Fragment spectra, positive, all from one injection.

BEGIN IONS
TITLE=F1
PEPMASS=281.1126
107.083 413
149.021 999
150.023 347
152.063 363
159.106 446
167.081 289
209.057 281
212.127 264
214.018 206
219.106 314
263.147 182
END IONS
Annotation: Candidate ion formulas, none certain: C13H17N2O5+ 0.51. The first would be C13H16N2O5 as [M+H]+. Assuming C13H17N2O5+: fragments: 209.057 C9H9N2O4+, 167.081 C8H11N2O2+, 149.021 C3H5N2O5+, 107.083 C3H11N2O2+. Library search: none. Observed at 403 s.

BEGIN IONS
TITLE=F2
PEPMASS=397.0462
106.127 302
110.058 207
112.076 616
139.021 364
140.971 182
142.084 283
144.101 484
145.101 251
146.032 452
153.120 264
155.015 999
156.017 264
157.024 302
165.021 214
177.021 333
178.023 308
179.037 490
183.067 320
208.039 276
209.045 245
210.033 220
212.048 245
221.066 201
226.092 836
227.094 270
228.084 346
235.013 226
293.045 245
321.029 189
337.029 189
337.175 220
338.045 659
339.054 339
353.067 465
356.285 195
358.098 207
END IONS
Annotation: Mass differences fit C2H4O2 to 337.029. Candidate ion formulas, none certain: C12H18N2O9PS+ 0.15. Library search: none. Observed at 297 s.

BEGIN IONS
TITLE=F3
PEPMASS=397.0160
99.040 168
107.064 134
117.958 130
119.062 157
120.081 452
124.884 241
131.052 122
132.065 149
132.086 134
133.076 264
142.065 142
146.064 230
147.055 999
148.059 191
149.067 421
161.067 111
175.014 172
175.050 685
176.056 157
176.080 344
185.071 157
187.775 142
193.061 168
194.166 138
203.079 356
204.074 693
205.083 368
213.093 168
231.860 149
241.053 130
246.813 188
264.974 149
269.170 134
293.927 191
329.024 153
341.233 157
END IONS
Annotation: Mass differences fit C5H8O4 to 264.974. Low-mass fragments fit 132.065 C5H10NO3+. Candidate ion formulas, none certain: C15H13N2O7S2+ 0.11. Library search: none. Observed at 233 s.

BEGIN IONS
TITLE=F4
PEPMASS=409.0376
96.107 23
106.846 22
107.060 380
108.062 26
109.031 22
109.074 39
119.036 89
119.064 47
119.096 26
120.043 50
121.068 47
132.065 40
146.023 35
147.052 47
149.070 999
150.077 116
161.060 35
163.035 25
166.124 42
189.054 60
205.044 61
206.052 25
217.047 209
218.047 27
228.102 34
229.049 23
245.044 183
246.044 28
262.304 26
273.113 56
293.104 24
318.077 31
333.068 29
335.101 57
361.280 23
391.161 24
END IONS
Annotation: Candidate ion formulas, none certain: C13H17N2O9S2+ 0.11. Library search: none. Observed at 264 s.

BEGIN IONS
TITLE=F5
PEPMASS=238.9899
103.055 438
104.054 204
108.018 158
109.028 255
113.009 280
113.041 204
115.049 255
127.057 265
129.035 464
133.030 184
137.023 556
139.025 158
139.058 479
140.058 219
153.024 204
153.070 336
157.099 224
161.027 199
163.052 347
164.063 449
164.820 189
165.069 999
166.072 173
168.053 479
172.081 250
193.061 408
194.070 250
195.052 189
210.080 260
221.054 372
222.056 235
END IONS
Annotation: No formula scored well. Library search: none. Observed at 342 s.

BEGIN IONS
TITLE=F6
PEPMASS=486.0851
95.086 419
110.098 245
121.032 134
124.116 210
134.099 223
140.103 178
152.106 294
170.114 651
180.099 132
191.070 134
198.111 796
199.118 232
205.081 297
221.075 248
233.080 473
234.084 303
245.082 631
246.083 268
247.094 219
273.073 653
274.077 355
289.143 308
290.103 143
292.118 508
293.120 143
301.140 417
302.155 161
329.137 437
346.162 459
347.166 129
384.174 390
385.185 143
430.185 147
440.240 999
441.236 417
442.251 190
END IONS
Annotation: Low-mass fragments fit 110.098 C7H12N+. No formula scored well. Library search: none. Observed at 312 s.

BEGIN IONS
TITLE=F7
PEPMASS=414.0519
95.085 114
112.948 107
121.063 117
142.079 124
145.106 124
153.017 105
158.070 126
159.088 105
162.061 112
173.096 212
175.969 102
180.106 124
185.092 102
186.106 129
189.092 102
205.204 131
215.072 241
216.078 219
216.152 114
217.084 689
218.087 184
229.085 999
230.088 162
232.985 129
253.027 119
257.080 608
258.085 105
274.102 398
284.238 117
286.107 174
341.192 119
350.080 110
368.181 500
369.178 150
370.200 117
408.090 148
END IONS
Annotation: No formula scored well. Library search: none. Observed at 280 s.

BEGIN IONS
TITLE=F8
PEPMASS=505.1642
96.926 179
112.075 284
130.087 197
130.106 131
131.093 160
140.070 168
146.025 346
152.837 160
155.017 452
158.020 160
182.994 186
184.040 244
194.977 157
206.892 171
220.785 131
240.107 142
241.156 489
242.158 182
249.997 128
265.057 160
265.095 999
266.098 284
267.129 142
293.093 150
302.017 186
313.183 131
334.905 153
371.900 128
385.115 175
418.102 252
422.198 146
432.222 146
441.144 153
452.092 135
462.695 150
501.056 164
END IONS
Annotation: Candidate ion formulas, none certain: C20H29N2O13+ 0.10. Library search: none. Observed at 273 s.

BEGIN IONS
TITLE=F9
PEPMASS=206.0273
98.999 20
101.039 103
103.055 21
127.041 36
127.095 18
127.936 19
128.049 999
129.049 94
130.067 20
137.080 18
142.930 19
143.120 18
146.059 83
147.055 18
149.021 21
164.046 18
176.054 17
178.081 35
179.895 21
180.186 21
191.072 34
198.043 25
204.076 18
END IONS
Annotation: Candidate ion formulas, none certain: C10H8NO2S+ 0.95. The first would be C10H7NO2S as [M+H]+. Assuming C10H8NO2S+: peaks explained: 146.059 C9H8NO+, 128.049 C9H6N+, 101.039 C8H5+. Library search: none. Observed at 281 s.

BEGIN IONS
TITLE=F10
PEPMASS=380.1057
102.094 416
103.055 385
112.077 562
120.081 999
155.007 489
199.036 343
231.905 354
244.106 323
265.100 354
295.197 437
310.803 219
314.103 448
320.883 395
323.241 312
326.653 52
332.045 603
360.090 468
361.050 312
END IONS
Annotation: Candidate ion formulas, none certain: C18H17F3N3OS+ 0.14. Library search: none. Observed at 256 s.

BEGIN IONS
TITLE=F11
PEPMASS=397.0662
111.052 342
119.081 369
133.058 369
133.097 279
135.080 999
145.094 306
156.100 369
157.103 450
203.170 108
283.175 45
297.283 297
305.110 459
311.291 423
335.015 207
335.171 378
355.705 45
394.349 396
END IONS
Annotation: Candidate ion formulas, none certain: C14H18N2NaO8S+ 0.14. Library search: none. Observed at 380 s.

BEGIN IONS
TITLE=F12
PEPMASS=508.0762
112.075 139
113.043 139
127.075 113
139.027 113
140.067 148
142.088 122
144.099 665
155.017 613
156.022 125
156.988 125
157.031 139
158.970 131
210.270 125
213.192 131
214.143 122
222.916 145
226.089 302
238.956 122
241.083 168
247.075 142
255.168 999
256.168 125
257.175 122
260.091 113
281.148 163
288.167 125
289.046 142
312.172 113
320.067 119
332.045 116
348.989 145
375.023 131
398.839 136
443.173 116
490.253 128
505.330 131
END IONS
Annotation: Mass differences fit C6H8O6 to 332.045. Low-mass fragments fit 142.088 C7H12NO2+. No formula scored well. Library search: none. Observed at 287 s.

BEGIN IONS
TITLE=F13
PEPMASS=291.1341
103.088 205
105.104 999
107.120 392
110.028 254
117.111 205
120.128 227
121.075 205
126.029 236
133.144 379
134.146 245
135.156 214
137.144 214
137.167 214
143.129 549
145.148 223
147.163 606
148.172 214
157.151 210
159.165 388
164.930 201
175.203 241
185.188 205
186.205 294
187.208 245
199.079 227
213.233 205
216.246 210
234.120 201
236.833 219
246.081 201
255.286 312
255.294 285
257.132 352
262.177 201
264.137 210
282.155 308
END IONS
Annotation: Low-mass fragments fit 133.144 C5H17N4+, 105.104 C4H13N2O+, 103.088 C4H11N2O+. No formula scored well. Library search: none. Observed at 319 s.

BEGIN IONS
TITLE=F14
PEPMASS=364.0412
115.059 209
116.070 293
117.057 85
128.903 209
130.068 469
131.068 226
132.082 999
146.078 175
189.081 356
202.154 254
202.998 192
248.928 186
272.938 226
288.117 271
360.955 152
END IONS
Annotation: Low-mass fragments fit 116.070 C5H10NO2+. Candidate ion formulas, none certain: C15H14N3O4S2+ 0.29. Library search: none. Observed at 222 s.

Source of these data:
Mass spectrometer: maXis
Preparation in this study: Compounds diluted from 10 mM DMSO stock to 10 µM in methanol; Kinetex C18 column, 7 min water-acetonitrile gradient with 0.1% formic acid; maXis qTOF, positive ESI, data-dependent MS/MS.
Study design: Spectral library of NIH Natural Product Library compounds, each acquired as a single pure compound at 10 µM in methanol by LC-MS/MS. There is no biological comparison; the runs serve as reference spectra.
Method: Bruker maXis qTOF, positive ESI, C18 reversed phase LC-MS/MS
Material: natural product library compound MLS001140379
Run type: standard
Title: NIH Natural Products Library
